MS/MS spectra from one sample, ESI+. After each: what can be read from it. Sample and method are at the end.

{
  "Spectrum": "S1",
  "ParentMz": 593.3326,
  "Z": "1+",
  "ions": [[285.1587, 10, "C17H21N2O2+"], [343.1650, 44, "C19H23N2O4+"], [344.1723, 100, "C19H24N2O4+•"], [345.1754, 14], [468.2459, 12], [469.2544, 6], [593.3338, 9, "C33H45N4O6+ precursor"]]
}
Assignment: C33H45N4O6+; most likely C33H44N4O6 as [M+H]+. No structure assigned. Likely class: Tetrapyrroles and derivatives. Elutes at 229 s.
Structure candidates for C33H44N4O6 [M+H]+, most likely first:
  CCC1=C(C)C(Cc2[nH]c(C=C3N=C(CC4NC(=O)C(C)C4CC)C(C)=C3CCC(=O)O)c(CCC(=O)O)c2C)NC1=O (in silico) 0.16
  none of these 0.84

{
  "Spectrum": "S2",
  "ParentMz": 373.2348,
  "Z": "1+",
  "ions": [[66.0185, 1], [89.9861, 1], [105.0696, 1, "C8H9+"], [246.0929, 1], [280.3486, 1], [292.3229, 1], [292.3584, 1], [355.2238, 10, "C21H32NaO3+"], [355.2627, 3], [373.2345, 100, "C21H34NaO4+ precursor"]]
}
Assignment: Tentative composition C21H34NaO4+. Elutes at 229 s.
Structure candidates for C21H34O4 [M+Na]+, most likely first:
  CCCCCC(C)(O)C=CC1CCC(=O)C1CC=CCCCC(=O)O 0.22
  CCCCCC(O)C=CC1C(C)CC(=O)C1CC=CCCCC(=O)O 0.04
  CCCCCC(C)(O)C=CC1C(O)=CC(O)C1CC=CCCCC=O 0.04
  none of these 0.70

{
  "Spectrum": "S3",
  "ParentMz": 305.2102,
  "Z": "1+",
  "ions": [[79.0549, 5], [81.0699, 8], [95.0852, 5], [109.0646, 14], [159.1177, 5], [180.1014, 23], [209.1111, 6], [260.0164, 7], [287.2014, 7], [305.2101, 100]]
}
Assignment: Ion formula C19H29O3+; adduct and structure open. A better scan would help confirm this. Elutes at 234 s.

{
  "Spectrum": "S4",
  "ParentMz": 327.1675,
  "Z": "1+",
  "ions": [[91.9148, 4], [103.9898, 3], [157.1004, 4, "C12H13+"], [202.0836, 49, "C10H13NNaO2+"], [253.1947, 6], [327.1674, 100, "C17H24N2NaO3+ precursor"]]
}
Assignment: C17H24N2NaO3+; most likely C17H24N2O3 as [M+Na]+. No structure assigned. Elutes at 234 s.

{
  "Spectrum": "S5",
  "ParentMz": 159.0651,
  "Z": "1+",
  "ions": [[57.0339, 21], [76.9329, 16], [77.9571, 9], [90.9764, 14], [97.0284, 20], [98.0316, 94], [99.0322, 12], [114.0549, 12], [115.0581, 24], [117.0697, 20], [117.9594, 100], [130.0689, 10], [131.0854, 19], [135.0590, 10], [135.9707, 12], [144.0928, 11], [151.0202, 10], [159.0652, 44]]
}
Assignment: Tentative composition C7H11O4+. A better scan would help confirm this. Elutes at 237 s.

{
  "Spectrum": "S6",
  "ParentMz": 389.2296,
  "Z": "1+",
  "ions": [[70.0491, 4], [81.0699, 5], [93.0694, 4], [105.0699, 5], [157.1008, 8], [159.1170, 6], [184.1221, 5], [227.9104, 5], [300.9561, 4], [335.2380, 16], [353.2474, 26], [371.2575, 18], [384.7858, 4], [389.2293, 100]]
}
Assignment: Tentative composition C21H34NaO5+. A better scan would help confirm this. Elutes at 238 s.

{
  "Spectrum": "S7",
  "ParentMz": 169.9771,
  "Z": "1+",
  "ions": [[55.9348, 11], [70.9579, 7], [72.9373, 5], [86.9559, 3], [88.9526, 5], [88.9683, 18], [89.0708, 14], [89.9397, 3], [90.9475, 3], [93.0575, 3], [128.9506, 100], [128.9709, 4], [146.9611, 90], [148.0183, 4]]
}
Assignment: Likely inorganic or metal-containing ion. Elutes at 241 s.

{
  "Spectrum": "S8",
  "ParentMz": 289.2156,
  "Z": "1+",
  "ions": [[81.0700, 11, "C6H9+"], [90.9765, 46], [95.0853, 13, "C7H11+"], [97.0648, 7, "C6H9O+"], [107.0852, 10, "C8H11+"], [109.1012, 10, "C8H13+"], [121.1006, 8, "C9H13+"], [135.1163, 7, "C10H15+"], [147.1166, 9, "C11H15+"], [149.1328, 7, "C11H17+"], [159.1157, 9, "C12H15+"], [161.1321, 7, "C12H17+"], [163.1123, 8, "C11H15O+"], [229.1942, 14, "C17H25+"], [230.9017, 7], [269.1124, 9], [271.1718, 6], [271.2045, 14, "C19H27O+"], [289.2157, 100, "C19H29O2+ precursor"]]
}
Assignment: Ion formula C19H29O2+; adduct and structure open. Likely class: Steroids and steroid derivatives. Elutes at 241 s.
Structure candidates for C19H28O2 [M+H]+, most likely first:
  androstanedione, CC12CCC3C(CCC4CC(=O)CCC43C)C1CCC2=O 0.21
  CC12CCC3C(CCC4C(=O)CCCC43C)C1CCC2=O 0.08
  CC12CCC3C(CCC4CCC(=O)CC43C)C1CCC2=O 0.08
  CC12CC(=O)C3C(CCC4CCCCC43C)C1CCC2=O 0.07
  none of these 0.56

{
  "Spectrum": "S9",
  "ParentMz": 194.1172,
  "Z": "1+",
  "ions": [[58.0655, 20, "C3H8N+"], [71.9520, 31], [93.0697, 1], [94.0082, 1], [107.0485, 3], [111.9681, 8], [112.9661, 1], [112.9782, 7], [129.9786, 3], [130.9888, 14], [133.1008, 2], [135.0439, 66, "C8H7O2+"], [136.0473, 2], [148.9769, 2], [194.1172, 100, "C11H16NO2+ precursor"]]
}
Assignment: C11H16NO2+; most likely C11H16NO2 as [M]+. No structure assigned. Elutes at 242 s.
Structure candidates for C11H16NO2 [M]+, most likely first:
  (4-carboxyphenyl)methyl-trimethylazanium, C[N+](C)(C)Cc1ccc(C(=O)O)cc1 0.48
  (3-carboxyphenyl)methyl-trimethylazanium, C[N+](C)(C)Cc1cccc(C(=O)O)c1 0.03
  none of these 0.49

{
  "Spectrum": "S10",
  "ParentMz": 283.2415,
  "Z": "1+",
  "ions": [[56.9650, 4], [95.0857, 6, "C7H11+"], [109.1010, 6, "C8H13+"], [119.0860, 9, "C9H11+"], [142.1774, 5], [147.1162, 8, "C11H15+"], [159.1167, 12, "C12H15+"], [165.1043, 6], [173.1326, 6, "C13H17+"], [175.1480, 6, "C13H19+"], [224.9393, 6], [283.2407, 100, "C21H31+ precursor"]]
}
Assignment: Tentative composition C21H31+. Elutes at 242 s.

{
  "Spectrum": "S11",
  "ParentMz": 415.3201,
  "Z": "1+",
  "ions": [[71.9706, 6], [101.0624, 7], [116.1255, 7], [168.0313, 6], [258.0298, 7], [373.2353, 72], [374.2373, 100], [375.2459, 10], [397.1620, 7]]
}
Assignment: Ion formula C27H43O3+; adduct and structure open. A better scan would help confirm this. Some main peaks are unassigned, so the spectrum may be mixed. Elutes at 243 s.

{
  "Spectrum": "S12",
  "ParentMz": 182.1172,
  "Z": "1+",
  "ions": [[113.9637, 3], [118.9672, 9], [122.0962, 100, "C8H12N+"], [123.0991, 4], [140.0678, 6], [140.9511, 3], [164.1066, 10, "C10H14NO+"], [182.1174, 44, "C10H16NO2+ precursor"]]
}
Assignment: C10H16NO2+; most likely C10H15NO2 as [M+H]+. No structure assigned. A better scan would help confirm this. Elutes at 245 s.

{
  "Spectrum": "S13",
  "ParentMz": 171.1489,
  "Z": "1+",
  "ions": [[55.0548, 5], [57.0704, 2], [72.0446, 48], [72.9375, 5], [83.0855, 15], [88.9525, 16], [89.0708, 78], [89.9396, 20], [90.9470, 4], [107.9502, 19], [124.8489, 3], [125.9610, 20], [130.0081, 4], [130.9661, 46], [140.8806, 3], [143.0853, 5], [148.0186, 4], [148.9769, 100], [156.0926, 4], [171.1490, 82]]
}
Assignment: Tentative composition C9H19N2O+. Elutes at 246 s.

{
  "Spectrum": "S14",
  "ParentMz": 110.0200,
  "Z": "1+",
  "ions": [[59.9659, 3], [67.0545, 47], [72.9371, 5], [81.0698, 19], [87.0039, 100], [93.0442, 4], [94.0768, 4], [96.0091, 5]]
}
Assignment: Not annotated. Elutes at 247 s.

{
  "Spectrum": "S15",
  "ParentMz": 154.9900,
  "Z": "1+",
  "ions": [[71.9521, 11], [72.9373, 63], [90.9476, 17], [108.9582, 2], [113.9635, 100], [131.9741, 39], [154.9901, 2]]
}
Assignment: Likely inorganic or metal-containing ion. Elutes at 247 s.

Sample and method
Organism: Rattus norvegicus
Acquired on: Q Exactive
Extract: 50% MeOH
Material: cecum
Setting: site NY
Method: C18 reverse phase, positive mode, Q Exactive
Data set: CMI - SEED - Cecum Metabolomics
Repository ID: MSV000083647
